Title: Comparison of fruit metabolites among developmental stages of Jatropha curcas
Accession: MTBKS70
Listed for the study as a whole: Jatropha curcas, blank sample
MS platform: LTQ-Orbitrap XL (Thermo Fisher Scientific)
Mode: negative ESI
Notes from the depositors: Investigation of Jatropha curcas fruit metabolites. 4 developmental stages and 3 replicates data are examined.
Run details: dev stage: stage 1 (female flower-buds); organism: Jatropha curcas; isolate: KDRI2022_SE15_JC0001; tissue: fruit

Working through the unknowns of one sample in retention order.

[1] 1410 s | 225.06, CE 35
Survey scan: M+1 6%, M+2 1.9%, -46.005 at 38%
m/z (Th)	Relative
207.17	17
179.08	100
Tentative composition C7H13O8-. This scan alone may not settle the call.

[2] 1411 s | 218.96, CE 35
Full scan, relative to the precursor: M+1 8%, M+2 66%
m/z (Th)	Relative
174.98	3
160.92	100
Ion formula C8H5Cl2O3-; adduct and structure open. This scan alone may not settle the call.

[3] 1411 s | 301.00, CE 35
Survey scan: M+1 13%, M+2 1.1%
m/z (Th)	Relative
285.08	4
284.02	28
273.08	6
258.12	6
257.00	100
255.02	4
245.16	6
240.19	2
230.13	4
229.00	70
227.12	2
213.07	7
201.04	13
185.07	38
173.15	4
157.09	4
Tentative composition C14H5O8-. This scan alone may not settle the call.

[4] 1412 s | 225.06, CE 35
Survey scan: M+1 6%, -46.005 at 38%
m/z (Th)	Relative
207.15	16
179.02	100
Tentative composition C7H13O8-. This scan alone may not settle the call.

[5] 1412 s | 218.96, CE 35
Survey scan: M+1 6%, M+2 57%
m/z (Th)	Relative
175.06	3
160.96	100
[M-H]- of C8H6Cl2O3, probably 2,4-Dichlorophenoxyacetic acid, O=C(O)COc1ccc(Cl)cc1Cl. Likely class: Benzene and substituted derivatives. (p = 0.74).
Possible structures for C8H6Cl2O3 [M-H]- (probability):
- 2,4-Dichlorophenoxyacetic acid, O=C(O)COc1ccc(Cl)cc1Cl (0.74)
- none of these (0.26)

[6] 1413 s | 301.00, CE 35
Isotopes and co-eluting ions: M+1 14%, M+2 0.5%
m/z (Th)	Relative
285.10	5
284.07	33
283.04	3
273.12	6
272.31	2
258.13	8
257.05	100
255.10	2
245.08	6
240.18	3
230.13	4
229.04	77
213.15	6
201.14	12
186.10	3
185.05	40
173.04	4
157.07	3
Tentative composition C14H5O8-. This scan alone may not settle the call.

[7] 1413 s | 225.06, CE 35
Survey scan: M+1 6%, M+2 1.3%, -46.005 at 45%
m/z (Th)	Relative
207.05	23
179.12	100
Tentative composition C7H13O8-. This scan alone may not settle the call.

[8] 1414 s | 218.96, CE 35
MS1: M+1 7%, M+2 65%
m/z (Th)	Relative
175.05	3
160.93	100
Ion formula C8H5Cl2O3-; adduct and structure open. This scan alone may not settle the call.

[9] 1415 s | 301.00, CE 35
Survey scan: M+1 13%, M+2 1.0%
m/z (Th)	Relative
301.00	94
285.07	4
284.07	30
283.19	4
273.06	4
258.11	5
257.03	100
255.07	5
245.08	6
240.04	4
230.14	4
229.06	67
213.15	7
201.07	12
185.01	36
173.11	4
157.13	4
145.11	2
Tentative composition C14H5O8-. This scan alone may not settle the call.

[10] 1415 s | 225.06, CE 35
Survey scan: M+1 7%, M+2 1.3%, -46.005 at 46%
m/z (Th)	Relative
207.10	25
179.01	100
Tentative composition C7H13O8-. This scan alone may not settle the call.

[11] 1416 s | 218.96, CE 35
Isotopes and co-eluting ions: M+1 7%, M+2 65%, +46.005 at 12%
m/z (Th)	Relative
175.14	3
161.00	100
Tentative composition C8H5Cl2O3-. This scan alone may not settle the call.

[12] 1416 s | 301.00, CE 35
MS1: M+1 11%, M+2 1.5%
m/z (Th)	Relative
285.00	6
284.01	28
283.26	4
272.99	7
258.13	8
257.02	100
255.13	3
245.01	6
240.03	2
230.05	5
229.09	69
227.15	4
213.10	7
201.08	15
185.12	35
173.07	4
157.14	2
Ion formula C14H5O8-; adduct and structure open. This scan alone may not settle the call.

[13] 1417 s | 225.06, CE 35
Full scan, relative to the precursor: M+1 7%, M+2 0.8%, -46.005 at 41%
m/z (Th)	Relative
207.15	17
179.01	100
Tentative composition C7H13O8-. This scan alone may not settle the call.

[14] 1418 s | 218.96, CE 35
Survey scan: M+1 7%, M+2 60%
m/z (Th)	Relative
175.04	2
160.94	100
Reads as inorganic or metal-containing ion. (p = 0.80)

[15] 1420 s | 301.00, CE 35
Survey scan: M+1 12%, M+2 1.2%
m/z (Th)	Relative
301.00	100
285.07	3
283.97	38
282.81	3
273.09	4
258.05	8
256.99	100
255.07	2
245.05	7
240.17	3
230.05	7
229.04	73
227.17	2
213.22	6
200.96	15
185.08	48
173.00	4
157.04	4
Tentative composition C14H5O8-. This scan alone may not settle the call.

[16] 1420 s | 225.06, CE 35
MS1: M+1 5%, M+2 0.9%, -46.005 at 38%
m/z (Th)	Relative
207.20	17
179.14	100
Tentative composition C7H13O8-. This scan alone may not settle the call.

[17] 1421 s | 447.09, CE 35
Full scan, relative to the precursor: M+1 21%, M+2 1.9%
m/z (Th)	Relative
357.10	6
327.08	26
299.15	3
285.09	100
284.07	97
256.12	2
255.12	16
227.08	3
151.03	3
Tentative composition C21H19O11-. This scan alone may not settle the call.

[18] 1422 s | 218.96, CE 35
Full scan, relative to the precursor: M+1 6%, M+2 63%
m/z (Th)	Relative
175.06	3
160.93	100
Ion formula C8H5Cl2O3-; adduct and structure open. This scan alone may not settle the call.

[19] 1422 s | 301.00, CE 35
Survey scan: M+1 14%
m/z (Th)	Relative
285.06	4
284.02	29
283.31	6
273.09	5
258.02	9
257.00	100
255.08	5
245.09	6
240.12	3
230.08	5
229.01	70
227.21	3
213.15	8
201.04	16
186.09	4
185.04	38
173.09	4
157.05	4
Tentative composition C14H5O8-. This scan alone may not settle the call.

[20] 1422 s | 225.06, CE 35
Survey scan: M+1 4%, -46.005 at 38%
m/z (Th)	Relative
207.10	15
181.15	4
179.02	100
Tentative composition C7H13O8-. This scan alone may not settle the call.

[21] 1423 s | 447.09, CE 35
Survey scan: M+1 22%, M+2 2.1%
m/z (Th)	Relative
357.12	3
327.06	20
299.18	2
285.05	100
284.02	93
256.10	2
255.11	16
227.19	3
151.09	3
Ion formula C21H19O11-; adduct and structure open. This scan alone may not settle the call.

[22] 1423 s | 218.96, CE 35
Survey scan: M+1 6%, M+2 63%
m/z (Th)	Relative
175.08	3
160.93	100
Tentative composition C8H5Cl2O3-.

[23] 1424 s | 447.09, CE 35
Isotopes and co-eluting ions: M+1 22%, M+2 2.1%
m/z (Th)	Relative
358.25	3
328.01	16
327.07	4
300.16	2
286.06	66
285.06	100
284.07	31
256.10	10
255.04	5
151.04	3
Ion formula C21H19O11-; adduct and structure open. This scan alone may not settle the call.

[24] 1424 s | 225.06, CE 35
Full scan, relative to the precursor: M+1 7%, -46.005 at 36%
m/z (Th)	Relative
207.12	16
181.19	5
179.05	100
Tentative composition C7H13O8-. This scan alone may not settle the call.

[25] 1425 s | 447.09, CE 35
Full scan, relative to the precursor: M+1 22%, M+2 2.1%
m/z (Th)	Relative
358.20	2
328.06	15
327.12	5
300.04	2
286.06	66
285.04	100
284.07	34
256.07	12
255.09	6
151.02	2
Ion formula C21H19O11-; adduct and structure open. This scan alone may not settle the call.
